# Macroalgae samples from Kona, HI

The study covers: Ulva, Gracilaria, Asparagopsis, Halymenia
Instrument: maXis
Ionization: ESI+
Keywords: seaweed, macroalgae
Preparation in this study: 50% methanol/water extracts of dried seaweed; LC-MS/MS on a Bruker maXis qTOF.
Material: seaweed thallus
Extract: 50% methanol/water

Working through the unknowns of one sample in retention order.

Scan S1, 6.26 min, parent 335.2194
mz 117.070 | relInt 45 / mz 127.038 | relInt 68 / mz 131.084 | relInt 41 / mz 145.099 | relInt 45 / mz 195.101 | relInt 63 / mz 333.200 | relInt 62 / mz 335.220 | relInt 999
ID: Ion C18H32NaO4+, likely [M+Na]+ of C18H32O4; structure open.

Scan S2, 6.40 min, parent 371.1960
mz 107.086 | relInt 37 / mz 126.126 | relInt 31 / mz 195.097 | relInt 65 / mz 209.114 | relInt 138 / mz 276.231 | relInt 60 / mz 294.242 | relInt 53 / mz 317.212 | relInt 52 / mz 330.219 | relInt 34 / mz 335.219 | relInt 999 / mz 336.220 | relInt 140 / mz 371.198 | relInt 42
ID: Neutral losses: HCl to 335.219. Ion C18H33ClNaO4+, likely [M+Na]+ of C18H33ClO4; structure open. A better scan would help confirm this.

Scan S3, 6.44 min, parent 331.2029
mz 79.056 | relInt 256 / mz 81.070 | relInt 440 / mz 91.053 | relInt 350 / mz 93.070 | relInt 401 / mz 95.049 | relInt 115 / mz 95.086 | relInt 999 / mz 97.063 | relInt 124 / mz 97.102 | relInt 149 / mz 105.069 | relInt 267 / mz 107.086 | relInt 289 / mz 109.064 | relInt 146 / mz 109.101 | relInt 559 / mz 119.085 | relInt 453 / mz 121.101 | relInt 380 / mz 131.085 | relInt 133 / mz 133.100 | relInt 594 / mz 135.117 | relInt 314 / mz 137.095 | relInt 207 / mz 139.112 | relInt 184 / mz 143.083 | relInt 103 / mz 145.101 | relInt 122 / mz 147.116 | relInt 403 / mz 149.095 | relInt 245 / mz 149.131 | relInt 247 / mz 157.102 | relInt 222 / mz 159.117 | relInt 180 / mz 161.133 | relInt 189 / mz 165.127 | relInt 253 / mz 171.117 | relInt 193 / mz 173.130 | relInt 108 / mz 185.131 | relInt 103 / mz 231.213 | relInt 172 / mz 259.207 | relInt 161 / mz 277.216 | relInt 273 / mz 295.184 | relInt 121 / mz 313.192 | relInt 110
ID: Neutral losses: H2O to 313.192. By mass alone: 147.116 C11H15+, 135.117 C10H15+, 121.101 C9H13+, 119.085 C9H11+, 109.101 C8H13+, 95.086 C7H11+, 93.070 C7H9+, 81.070 C6H9+.

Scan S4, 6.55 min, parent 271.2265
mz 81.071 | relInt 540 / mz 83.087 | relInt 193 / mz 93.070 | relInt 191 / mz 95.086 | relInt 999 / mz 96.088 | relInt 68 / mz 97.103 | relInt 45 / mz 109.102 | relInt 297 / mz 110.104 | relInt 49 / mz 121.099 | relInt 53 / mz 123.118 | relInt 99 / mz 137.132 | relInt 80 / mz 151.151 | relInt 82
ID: Fragments: 109.102 C8H13+, 95.086 C7H11+, 81.071 C6H9+. Ion C16H31O3+, likely [M+H]+ of C16H30O3; structure open.

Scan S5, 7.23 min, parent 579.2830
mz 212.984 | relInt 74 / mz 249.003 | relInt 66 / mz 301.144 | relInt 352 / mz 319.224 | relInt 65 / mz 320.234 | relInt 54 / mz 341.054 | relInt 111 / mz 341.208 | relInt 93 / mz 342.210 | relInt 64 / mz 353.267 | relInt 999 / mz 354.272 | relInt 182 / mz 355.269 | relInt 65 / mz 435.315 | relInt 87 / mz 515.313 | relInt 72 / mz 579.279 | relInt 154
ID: A weak lead: SQMG 16:0, C25H48O11S, [M+Na]+. A better scan would help confirm this.

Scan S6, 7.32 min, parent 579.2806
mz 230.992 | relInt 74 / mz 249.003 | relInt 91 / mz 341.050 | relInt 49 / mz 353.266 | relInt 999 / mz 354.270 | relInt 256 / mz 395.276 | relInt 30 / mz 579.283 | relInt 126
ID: Probably SQMG 16:0, C25H48O11S, as [M+Na]+.

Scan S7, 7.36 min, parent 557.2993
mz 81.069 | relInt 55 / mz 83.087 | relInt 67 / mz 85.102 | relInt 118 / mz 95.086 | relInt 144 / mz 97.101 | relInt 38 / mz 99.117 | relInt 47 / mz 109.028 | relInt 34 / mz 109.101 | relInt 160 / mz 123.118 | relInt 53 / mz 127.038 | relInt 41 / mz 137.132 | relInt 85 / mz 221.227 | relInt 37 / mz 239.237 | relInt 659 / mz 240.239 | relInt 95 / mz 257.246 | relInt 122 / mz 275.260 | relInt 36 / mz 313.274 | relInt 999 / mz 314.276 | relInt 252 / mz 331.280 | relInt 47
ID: Assigned ions: 313.274 C19H37O3+, 239.237 C16H31O+, 109.101 C8H13+, 95.086 C7H11+. A weak lead: SQMG 16:0, C25H48O11S, [M+H]+.

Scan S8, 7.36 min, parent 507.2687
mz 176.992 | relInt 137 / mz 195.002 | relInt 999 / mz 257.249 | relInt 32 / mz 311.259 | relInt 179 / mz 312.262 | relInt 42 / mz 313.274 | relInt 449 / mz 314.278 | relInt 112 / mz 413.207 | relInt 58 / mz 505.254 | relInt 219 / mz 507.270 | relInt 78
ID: Fragments: 313.274 C19H37O3+, 311.259 C19H35O3+, 195.002 C3H9NaO6P+, 176.992 C3H7NaO5P+. Probably LPG 16:0, C22H45O9P, as [M+Na]+.
